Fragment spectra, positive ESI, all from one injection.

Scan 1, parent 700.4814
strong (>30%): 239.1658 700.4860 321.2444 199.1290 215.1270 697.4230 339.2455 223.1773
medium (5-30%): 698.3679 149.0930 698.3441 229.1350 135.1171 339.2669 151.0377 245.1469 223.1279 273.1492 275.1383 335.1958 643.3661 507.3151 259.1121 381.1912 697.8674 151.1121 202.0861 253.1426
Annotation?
Low-mass fragments fit 151.1121 C10H15O+, 135.1171 C10H15+. Retention 260 s.

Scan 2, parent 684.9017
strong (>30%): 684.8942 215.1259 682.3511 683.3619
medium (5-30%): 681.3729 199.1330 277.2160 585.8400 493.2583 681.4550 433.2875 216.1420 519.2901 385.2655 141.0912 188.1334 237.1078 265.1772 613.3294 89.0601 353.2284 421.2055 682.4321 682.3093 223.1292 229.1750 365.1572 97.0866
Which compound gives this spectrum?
Low-mass fragments fit 141.0912 C8H13O2+, 89.0601 C4H9O2+. Retention 298 s.

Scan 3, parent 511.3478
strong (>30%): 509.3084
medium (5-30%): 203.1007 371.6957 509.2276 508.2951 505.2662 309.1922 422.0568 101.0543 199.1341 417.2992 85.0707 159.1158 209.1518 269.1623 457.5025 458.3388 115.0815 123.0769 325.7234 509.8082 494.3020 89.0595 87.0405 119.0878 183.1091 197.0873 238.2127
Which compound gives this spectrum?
Low-mass fragments fit 89.0595 C4H9O2+. Retention 322 s.

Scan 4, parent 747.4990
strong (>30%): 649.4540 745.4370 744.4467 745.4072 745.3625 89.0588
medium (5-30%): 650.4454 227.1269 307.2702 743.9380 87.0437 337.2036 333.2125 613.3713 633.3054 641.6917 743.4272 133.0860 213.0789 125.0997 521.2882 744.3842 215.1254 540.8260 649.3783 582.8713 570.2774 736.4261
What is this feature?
Low-mass fragments fit 133.0860 C6H13O3+, 89.0588 C4H9O2+, 87.0437 C4H7O2+. Retention 351 s.

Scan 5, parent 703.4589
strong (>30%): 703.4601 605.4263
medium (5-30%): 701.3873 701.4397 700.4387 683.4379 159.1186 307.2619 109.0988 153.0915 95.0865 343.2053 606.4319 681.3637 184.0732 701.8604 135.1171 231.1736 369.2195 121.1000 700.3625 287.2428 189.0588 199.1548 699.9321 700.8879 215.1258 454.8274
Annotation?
Low-mass fragments fit 135.1171 C10H15+. Retention 351 s.

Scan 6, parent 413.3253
strong (>30%): 307.2615 [C20H35O2+ loss of C4H10O3]
medium (5-30%): 308.2695 411.2767 95.0845 [C7H11+] 167.0090 245.2245 241.1300 155.1422 [C10H19O+] 97.1063 151.0929 347.2694 184.0756 121.1003 [C9H13+] 132.0445 263.2403 351.2219 377.3123 325.2849 353.3046 [C22H41O3+ loss of C2H4O2] 388.2147 165.1656 299.1960 160.1180 177.1647 203.1738 293.1136 379.3338 410.2598
What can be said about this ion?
Best ion formula, uncertain: C24H45O5+. Estimated probability 0.62. Retention 364 s.
Chance of each structure for C24H44O5 [M+H]+: CCCCCC=CCC=CCCCCCCCC(=O)OCCOCCOCCO (0.35); not listed (0.65)

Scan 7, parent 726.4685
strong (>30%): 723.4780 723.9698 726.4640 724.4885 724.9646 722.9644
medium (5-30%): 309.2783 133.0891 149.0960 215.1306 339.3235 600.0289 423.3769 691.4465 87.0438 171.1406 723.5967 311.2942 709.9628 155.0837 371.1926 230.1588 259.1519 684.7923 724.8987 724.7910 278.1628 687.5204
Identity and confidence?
Low-mass fragments fit 149.0960 C10H13O+, 87.0438 C4H7O2+. Retention 496 s.

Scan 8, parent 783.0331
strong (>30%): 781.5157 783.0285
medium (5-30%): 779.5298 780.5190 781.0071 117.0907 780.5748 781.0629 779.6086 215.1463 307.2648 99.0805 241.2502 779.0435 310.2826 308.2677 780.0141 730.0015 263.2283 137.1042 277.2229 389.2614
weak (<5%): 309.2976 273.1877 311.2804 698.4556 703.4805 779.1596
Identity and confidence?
Low-mass fragments fit 117.0907 C6H13O2+, 99.0805 C6H11O+. Retention 555 s.

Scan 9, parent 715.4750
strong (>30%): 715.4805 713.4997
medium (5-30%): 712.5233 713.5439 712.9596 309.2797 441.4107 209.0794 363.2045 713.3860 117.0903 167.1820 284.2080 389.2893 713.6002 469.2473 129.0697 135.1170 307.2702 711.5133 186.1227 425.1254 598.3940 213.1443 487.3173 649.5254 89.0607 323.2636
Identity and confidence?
Low-mass fragments fit 135.1170 C10H15+, 129.0697 C10H9+. Retention 562 s.
